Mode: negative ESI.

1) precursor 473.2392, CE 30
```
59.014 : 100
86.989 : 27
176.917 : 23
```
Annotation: Tentative composition C23H37O10-. Another ion of the same compound would help confirm this. The spectrum may be mixed. Retention 226 s.
Peak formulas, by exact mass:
m/z 59.014 C2H3O2-

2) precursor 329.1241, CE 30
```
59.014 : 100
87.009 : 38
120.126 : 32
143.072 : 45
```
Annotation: Tentative composition C15H21O8-. A better scan would help confirm this. The spectrum may be mixed. Retention 226 s.
Peak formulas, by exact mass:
m/z 59.014 C2H3O2-
m/z 87.009 C3H3O3-
m/z 143.072 C7H11O3- (C8H10O5 lost)

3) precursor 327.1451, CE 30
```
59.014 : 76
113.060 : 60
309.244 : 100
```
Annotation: Tentative composition C16H23O7-. The spectrum may be mixed. Retention 226 s.
Peak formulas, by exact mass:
m/z 59.014 C2H3O2-
m/z 113.060 C6H9O2-

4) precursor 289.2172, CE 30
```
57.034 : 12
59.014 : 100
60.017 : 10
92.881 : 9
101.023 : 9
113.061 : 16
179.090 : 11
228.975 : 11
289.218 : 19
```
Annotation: Tentative composition C19H29O2-. A better scan would help confirm this. The spectrum may be mixed. Retention 227 s.
Peak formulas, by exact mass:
m/z 57.034 C3H5O-
m/z 59.014 C2H3O2-
m/z 113.061 C6H9O2- (C13H20 lost)
m/z 289.218 C19H29O2- (precursor)

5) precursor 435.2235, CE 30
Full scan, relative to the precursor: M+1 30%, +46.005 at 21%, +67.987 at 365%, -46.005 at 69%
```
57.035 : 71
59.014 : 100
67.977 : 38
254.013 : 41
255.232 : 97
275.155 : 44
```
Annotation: Tentative composition C20H35O10-. A better scan would help confirm this. Retention 226 s.
Peak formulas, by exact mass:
m/z 57.035 C3H5O-
m/z 59.014 C2H3O2-
m/z 255.232 C16H31O2- (C4H4O8 lost)

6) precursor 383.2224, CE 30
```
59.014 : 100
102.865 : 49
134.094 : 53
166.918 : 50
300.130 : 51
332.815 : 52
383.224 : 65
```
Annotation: Tentative composition C24H31O4-. The spectrum may be mixed. Retention 227 s.

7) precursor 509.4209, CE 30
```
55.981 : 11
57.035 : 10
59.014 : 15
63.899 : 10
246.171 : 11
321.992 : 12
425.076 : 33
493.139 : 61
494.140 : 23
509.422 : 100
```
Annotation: No confident match or formula. The spectrum may be mixed. Retention 226 s.

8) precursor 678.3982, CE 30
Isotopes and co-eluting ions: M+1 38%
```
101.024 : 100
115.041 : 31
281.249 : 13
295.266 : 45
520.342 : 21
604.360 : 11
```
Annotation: Tentative composition C33H61NO11P-. Class: Glycerophospholipids. A better scan would help confirm this. Retention 227 s.
Peak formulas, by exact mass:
m/z 101.024 C4H5O3-
m/z 115.041 C5H7O3-
m/z 281.249 C18H33O2-
m/z 520.342 C26H51NO7P- (C7H10O4 lost)

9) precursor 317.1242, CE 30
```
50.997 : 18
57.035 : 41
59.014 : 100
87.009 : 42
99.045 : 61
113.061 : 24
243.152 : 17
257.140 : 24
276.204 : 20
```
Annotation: Tentative composition C14H21O8-. The spectrum may be mixed. Retention 226 s.
Peak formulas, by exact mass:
m/z 57.035 C3H5O-
m/z 59.014 C2H3O2-
m/z 87.009 C3H3O3-
m/z 99.045 C5H7O2-
m/z 113.061 C6H9O2-

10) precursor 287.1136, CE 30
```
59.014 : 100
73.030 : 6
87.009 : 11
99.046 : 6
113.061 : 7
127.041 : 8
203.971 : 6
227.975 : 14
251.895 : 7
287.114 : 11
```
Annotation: Tentative composition C13H19O7-. The spectrum may be mixed. Retention 227 s.
Peak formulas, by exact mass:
m/z 59.014 C2H3O2-
m/z 73.030 C3H5O2-
m/z 87.009 C3H3O3-
m/z 99.046 C5H7O2- (C8H12O5 lost)
m/z 113.061 C6H9O2- (C7H10O5 lost)
m/z 127.041 C6H7O3- (C7H12O4 lost)
m/z 287.114 C13H19O7- (precursor)

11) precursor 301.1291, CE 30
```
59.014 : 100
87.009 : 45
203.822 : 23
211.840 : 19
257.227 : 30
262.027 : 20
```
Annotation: Tentative composition C14H21O7-. A better scan would help confirm this. The spectrum may be mixed. Retention 227 s.
Peak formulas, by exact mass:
m/z 59.014 C2H3O2-
m/z 87.009 C3H3O3-

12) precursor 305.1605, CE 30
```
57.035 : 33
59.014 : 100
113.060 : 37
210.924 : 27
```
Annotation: Tentative composition C14H25O7-. The spectrum may be mixed. Retention 227 s.
Peak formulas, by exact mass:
m/z 57.035 C3H5O-
m/z 59.014 C2H3O2-
m/z 113.060 C6H9O2- (C8H16O5 lost)

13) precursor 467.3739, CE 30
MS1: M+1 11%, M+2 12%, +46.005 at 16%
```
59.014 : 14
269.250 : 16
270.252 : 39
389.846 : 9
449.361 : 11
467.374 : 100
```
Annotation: Tentative composition C28H51O5-. A better scan would help confirm this. Retention 227 s.

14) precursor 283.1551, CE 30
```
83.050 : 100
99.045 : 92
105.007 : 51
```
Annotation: Likely formula C15H24O5 ([M-H]-, ion C15H23O5-). The spectrum may be mixed. Retention 226 s.
Peak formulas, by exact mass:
m/z 83.050 C5H7O-
m/z 99.045 C5H7O2- (C10H16O3 lost)

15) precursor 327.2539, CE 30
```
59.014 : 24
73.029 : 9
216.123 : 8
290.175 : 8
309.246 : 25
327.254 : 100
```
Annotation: The ion is C19H35O4-. The spectrum may be mixed. Retention 227 s.

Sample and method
Species: Caenorhabditis elegans
Mass spectrometer: Thermo Orbitrap ID-X Tribrid
Run details: genotype: osm-8(dr170) mutant; material: whole worms (day 1 adults); medium: NGM plates with OP50, 51 mM NaCl; method: negative mode lipidomics, C18; time: day 1 adult; sample source: C.Elegans tissue
Project: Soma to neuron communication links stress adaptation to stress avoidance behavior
